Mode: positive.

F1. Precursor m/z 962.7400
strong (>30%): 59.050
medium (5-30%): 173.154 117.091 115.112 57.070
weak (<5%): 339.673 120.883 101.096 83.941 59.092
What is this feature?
By mass alone: 173.154 C10H21O2+, 117.091 C6H13O2+, 115.112 C7H15O+, 59.050 C3H7O+, 57.070 C4H9+. Retention time: 8.7 min.

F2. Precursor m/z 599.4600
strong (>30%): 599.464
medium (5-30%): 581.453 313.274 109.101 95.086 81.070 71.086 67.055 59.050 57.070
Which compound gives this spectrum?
By mass alone: 109.101 C8H13+, 95.086 C7H11+, 81.070 C6H9+, 71.086 C5H11+, 67.055 C5H7+, 59.050 C3H7O+, 57.070 C4H9+. Retention time: 8.7 min.

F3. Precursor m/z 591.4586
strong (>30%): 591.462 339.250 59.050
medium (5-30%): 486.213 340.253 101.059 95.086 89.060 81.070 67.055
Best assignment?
By mass alone: 101.059 C5H9O2+, 95.086 C7H11+, 89.060 C4H9O2+, 81.070 C6H9+, 67.055 C5H7+, 59.050 C3H7O+. Retention time: 8.8 min.

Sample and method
Species: Mus musculus
Acquired on: Q Exactive
Run details: material: serum; extract: methanol-water (4:1); strain: C57BL/6N; treatment: sleep deprivation; method: C18 reverse phase, positive mode, Q Exactive
Title: ONR Primary - plasma
Tags: sleep, GNPS, plasma, metabolomics
